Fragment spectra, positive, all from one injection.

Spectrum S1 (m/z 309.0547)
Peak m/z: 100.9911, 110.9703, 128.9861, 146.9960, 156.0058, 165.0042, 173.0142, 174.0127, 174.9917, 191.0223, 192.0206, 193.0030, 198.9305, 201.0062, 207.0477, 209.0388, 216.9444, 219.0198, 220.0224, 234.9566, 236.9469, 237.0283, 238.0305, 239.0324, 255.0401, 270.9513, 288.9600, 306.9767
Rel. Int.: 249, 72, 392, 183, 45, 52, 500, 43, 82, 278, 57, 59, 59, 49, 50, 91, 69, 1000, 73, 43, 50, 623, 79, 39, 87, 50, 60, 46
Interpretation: Reads as metal adduct ion. (p = 0.73). RT 279 s.

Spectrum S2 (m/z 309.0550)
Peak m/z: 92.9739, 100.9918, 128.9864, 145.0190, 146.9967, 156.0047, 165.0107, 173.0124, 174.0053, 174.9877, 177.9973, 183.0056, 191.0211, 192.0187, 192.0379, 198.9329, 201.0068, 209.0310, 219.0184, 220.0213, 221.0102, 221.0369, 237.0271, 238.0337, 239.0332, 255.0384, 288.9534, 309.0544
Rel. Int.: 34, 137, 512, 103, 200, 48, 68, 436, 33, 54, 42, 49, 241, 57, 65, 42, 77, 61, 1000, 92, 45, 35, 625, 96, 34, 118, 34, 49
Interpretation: Reads as metal adduct ion. (p = 0.73). RT 326 s.

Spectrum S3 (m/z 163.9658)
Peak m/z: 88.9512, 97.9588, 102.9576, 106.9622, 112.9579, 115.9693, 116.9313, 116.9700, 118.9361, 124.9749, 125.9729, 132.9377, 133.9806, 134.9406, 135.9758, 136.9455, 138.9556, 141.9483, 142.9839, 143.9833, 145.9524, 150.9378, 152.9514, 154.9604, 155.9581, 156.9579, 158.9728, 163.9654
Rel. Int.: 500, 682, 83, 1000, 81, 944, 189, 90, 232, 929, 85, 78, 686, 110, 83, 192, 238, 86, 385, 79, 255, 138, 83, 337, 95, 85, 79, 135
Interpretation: Reads as inorganic or metal-containing ion. (p = 0.80). RT 557 s.

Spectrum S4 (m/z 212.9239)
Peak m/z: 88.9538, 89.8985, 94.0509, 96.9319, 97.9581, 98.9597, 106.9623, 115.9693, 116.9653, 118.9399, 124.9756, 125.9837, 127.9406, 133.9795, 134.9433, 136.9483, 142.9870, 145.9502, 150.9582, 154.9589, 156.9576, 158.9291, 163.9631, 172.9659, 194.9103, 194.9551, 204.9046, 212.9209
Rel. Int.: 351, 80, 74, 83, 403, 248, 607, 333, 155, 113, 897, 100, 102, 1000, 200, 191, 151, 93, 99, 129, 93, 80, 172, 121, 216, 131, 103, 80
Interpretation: Reads as inorganic or metal-containing ion. (p = 0.80). RT 651 s.

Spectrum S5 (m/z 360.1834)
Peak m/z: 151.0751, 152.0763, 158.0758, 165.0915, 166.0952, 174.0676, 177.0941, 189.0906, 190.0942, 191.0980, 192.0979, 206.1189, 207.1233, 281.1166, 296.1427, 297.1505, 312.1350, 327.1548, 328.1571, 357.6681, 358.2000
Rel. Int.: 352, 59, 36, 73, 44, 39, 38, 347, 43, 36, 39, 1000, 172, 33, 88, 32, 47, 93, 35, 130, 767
annotation: C9H11O2+, -, -, C10H13O2+, -, -, -, C12H13O2+, -, -, -, C12H16NO2+, -, -, -, -, -, -, -, -, -
Interpretation: Likely formula C20H25NO5 ([M+H]+, ion C20H26NO5+). (p = 0.81). RT 1072 s.
Candidates for C20H25NO5 [M+H]+, with the chance of each: COc1cc2c(cc1OC)C(Cc1ccc(OC(O)O)cc1)N(C)CC2, p=21% | COc1cc2c(cc1OC)C(Cc1cc(O)c(OC)c(O)c1)N(C)CC2, p=17% | other, p=62%

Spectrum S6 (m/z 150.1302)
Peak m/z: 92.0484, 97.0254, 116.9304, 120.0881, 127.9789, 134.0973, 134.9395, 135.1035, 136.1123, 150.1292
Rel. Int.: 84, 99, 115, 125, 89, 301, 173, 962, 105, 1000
annotation: C6H6N+, -, -, -, -, C9H12N+, -, -, C9H14N+, precursor
Interpretation: Tentative composition C10H16N+. (p = 0.90). RT 1422 s.

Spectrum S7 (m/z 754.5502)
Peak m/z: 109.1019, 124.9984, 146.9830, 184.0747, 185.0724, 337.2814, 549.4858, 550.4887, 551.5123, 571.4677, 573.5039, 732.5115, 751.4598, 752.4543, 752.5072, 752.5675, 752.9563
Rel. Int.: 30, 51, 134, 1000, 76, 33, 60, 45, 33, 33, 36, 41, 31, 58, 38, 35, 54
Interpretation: Likely the lipid SM 36:6;O3 (C41H73N2O7P, [M+NH4]+). (p = 0.71). RT 2810 s.

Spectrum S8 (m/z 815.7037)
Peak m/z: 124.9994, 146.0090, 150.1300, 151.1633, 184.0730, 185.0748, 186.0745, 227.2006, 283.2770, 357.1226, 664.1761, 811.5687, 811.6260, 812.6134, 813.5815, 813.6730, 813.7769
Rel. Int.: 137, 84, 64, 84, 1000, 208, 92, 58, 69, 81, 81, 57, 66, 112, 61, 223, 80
annotation: -, -, -, -, C5H15NO4P+, -, -, C14H27O2+, C17H35N2O+, -, -, -, -, -, -, -, -
Interpretation: Likely formula C47H95N2O6P ([M+H]+, ion C47H96N2O6P+). (p = 0.85). RT 2821 s.

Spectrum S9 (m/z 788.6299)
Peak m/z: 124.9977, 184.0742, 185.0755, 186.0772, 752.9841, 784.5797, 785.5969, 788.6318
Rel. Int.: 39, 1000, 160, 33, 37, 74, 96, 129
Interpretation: Tentative composition C43H87N3O7P+. (p = 0.52). RT 2833 s.

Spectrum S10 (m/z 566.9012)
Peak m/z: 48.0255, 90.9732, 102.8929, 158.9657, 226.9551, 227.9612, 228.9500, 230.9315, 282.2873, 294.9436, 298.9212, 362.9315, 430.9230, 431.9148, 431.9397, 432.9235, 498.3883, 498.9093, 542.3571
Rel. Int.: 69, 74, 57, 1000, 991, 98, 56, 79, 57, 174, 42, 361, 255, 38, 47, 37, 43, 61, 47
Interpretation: Reads as inorganic or metal-containing ion. (p = 0.80). RT 3269 s.

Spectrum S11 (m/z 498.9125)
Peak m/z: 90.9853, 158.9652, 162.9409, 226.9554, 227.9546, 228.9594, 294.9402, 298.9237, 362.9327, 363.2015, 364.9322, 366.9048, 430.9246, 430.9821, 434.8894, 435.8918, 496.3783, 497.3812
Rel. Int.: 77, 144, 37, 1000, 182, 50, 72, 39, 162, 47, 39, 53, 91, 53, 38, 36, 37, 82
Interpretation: Reads as inorganic or metal-containing ion. (p = 0.80). RT 3269 s.

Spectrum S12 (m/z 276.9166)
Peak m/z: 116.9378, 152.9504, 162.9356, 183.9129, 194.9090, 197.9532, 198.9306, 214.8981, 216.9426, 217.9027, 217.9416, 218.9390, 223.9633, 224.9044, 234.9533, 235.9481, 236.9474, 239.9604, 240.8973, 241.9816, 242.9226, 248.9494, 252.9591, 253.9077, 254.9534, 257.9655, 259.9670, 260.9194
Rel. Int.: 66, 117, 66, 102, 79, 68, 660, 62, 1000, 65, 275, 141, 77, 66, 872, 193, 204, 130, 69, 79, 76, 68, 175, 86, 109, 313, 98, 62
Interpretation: Reads as inorganic or metal-containing ion. (p = 0.80). RT 3289 s.

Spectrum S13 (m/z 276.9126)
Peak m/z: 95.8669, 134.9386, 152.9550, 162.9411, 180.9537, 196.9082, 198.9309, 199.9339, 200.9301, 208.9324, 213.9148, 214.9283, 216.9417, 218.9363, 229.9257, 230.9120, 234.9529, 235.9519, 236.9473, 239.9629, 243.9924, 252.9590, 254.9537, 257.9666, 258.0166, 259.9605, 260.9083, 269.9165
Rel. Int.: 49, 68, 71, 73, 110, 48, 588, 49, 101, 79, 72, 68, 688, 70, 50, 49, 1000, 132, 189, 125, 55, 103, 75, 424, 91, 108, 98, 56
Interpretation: Reads as inorganic or metal-containing ion. (p = 0.80). RT 3306 s.

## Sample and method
Source: Homo sapiens
MS platform: maXis
Study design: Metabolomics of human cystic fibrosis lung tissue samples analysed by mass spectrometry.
This injection: material: lung tissue; clinical group: cystic fibrosis; method: maXis instrument
Project: CysticFibrosis LungTissue
